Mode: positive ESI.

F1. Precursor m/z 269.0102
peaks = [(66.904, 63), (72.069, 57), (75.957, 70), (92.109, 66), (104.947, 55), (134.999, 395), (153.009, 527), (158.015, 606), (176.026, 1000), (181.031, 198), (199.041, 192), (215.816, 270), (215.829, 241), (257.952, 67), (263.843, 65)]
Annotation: Reads as metal adduct ion. Eluted at 1264 s. Energy setting: 35.

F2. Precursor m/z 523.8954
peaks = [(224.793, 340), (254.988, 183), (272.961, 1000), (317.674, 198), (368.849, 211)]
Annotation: Reads as inorganic or metal-containing ion. Eluted at 1266 s. Energy setting: 35.

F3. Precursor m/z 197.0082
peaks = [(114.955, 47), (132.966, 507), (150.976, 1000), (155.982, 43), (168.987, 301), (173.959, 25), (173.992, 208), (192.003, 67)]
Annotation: Reads as inorganic or metal-containing ion. Eluted at 1260 s. Energy setting: 35.

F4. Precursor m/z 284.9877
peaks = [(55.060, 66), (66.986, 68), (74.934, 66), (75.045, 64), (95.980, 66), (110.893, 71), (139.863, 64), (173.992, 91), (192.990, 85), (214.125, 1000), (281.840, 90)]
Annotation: Reads as inorganic or metal-containing ion. A better scan would help confirm this. Eluted at 1266 s. Energy setting: 35.

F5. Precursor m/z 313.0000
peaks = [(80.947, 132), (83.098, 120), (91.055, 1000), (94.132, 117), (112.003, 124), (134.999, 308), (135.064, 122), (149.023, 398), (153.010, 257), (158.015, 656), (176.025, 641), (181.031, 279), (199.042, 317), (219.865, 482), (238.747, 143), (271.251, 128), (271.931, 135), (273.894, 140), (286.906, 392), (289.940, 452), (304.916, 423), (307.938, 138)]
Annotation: Fragments with one fitting formula: 112.003 C4H2NO3+, 91.055 C7H7+. Possible markers: 91.055 (benzyl or tropylium). Eluted at 1272 s. Energy setting: 35.

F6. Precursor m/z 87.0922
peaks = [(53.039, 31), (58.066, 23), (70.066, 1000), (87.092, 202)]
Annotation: Ion C4H11N2+, likely [M+H]+ of C4H10N2; structure open. Eluted at 1266 s. Energy setting: 35.
Fragment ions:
87.092: C4H11N2+ (precursor)
70.066: C4H8N+ loss of NH3
Ranked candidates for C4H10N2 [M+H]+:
11% 2-methylprop-1-ene-1,1-diamine, CC(C)=C(N)N
4% 1-imino-2-methylpropan-2-amine, CC(C)(N)C=N
4% but-3-ene-1,1-diamine, C=CCC(N)N
4% 2-(methylideneamino)propan-2-amine, C=NC(C)(C)N
3% pyrrolidin-3-amine, NC1CCNC1
74% other

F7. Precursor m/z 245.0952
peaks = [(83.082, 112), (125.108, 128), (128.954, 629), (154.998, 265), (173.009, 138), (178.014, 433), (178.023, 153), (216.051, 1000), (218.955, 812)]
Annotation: Ion formula C10H17N2O3S+; adduct and structure open. This ion alone may not settle the call. Some main peaks are unassigned, so the spectrum may be mixed. Eluted at 1271 s. Energy setting: 35.

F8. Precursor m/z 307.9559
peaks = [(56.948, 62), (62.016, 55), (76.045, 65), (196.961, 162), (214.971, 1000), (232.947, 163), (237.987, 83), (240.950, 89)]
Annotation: Reads as inorganic or metal-containing ion. Eluted at 1263 s. Energy setting: 35.

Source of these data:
Acquired on: Q Exactive
Sample metadata: time: 96 hours; setting: Puget Sound seawater, 8 m depth, summer; latitude and longitude as deposited: 48.15 N, 123.01 W; method: HILIC positive mode DDA; material: marine particulate matter on filter; dose: 90 nM; treatment: 13C7,15N-labelled homarine
Study: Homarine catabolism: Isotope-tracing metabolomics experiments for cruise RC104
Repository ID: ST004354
